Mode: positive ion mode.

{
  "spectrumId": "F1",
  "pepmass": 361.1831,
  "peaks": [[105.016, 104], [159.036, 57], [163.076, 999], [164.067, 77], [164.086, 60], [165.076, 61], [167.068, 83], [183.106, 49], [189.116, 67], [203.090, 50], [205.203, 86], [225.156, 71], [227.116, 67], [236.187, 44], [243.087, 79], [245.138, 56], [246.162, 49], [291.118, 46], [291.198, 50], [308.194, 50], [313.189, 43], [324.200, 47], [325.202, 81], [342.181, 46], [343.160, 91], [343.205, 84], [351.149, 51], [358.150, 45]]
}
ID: Best ion formula, uncertain: C20H26NO5+. What was isolated is the M+1 isotope of that ion. Observed at 220 s.

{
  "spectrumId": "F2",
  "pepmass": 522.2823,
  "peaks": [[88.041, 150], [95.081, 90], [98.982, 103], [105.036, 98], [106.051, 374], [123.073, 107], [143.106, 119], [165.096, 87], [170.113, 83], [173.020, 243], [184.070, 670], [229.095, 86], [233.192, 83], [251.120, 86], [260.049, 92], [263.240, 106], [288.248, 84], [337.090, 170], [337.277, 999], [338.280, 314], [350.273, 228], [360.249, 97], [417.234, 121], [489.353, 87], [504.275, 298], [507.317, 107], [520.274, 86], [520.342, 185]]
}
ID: Likely the lipid LPS 18:2 (C24H44NO9P, [M+H]+). Observed at 330 s.
Assigned peaks: m/z 88.041 C3H6NO2+; m/z 106.051 C3H8NO3+; m/z 143.106 C8H15O2+; m/z 173.020 C3H10O6P+; m/z 233.192 C16H25O+; m/z 263.240 C18H31O+; m/z 337.277 C21H37O3+ (C3H8NO6P lost); m/z 504.275 C24H43NO8P+ (H2O lost)

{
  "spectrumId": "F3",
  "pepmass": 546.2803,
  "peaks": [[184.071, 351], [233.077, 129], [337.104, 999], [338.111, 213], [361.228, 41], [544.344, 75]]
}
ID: Best ion formula, uncertain: C24H46NNaO9P+. This ion alone may not settle the call. Observed at 332 s.

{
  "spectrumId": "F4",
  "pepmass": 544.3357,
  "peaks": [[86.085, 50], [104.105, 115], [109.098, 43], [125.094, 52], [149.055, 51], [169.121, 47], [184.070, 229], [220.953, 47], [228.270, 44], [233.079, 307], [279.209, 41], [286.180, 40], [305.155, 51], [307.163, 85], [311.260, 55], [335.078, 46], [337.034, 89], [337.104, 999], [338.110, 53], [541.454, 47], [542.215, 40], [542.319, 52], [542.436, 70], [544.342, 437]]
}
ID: Composition C28H51NO7P+; not identified further. This scan alone may not settle the call. Observed at 339 s.

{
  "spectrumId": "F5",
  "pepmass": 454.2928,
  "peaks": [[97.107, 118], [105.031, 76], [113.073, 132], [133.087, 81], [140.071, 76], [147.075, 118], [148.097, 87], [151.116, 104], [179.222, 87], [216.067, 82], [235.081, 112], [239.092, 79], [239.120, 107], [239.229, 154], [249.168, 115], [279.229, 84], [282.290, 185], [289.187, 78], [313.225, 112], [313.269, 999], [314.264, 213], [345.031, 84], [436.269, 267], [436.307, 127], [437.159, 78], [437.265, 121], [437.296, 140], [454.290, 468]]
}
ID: A weak lead: LPE 16:0, C21H44NO7P, [M+H]+. Observed at 346 s.
Assigned peaks: m/z 133.087 C6H13O3+; m/z 140.071 C7H10NO2+; m/z 148.097 C6H14NO3+; m/z 279.229 C18H31O2+ (C3H14NO5P lost); m/z 437.265 C21H42O7P+ (NH3 lost); m/z 454.290 C21H45NO7P+ (precursor)

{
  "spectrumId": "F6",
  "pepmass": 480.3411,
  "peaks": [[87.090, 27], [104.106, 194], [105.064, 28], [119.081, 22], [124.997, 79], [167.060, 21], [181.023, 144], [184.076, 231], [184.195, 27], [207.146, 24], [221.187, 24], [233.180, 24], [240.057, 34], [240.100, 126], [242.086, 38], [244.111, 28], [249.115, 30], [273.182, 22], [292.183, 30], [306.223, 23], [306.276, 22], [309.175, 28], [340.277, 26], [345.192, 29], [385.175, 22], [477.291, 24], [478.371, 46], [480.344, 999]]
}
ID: Best ion formula, uncertain: C24H51NO6P+. Observed at 360 s.

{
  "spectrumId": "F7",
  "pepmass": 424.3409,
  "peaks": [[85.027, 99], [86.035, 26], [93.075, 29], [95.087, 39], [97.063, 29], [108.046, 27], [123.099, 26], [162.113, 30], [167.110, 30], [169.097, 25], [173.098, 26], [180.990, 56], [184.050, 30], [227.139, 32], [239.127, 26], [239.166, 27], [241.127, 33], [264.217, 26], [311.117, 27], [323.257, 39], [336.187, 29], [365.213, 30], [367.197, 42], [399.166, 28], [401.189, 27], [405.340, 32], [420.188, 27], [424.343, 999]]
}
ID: Small ions: 95.087 C7H11+. Observed at 360 s.

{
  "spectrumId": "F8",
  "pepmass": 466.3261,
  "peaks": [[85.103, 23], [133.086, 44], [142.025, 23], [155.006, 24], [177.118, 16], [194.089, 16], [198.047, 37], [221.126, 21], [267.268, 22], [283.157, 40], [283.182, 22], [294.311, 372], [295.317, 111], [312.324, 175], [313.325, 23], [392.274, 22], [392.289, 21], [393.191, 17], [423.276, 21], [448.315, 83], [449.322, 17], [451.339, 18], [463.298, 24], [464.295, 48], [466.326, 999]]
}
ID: Best ion formula, uncertain: C23H49NO6P+. Observed at 390 s.

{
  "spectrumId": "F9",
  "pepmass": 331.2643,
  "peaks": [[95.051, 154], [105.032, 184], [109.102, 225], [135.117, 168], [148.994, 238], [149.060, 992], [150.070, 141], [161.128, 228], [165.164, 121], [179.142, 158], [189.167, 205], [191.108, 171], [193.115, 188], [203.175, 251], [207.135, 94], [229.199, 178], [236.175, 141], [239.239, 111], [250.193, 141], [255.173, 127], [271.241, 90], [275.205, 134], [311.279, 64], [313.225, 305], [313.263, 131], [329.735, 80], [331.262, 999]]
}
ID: Losses from the precursor: C4H8 to 275.205. Small ions: 165.164 C12H21+, 109.102 C8H13+, 95.051 C6H7O+. Observed at 455 s.

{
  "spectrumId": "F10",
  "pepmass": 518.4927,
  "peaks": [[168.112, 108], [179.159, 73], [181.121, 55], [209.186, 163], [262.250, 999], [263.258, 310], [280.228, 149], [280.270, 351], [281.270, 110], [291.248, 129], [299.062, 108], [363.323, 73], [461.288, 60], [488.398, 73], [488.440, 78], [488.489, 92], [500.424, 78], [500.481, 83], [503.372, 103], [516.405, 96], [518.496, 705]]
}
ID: Best ion formula, uncertain: C34H64NO2+. Some main peaks are unassigned, so the spectrum may be mixed. Observed at 562 s.

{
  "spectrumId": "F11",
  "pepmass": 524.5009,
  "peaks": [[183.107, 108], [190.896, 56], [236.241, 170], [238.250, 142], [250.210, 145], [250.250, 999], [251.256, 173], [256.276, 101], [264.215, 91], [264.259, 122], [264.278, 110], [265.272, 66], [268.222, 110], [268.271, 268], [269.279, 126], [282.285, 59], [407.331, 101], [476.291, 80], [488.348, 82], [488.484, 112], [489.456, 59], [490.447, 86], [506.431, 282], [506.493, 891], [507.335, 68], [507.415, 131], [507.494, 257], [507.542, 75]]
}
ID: Composition C33H66NO3+; not identified further. Some main peaks are unassigned, so the spectrum may be mixed. Observed at 574 s.

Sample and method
Organism: Homo sapiens
Instrument: maXis
Preparation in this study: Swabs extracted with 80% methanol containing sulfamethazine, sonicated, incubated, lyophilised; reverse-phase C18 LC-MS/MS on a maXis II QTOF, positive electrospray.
Clinical group: deceased
Method: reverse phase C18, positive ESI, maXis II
Treatment: decomposition of donor body outdoors
Extract: 80% methanol
Material: skin swab
Title: Postmortem interval prediction using metabolomics - Skin samples during decomposition
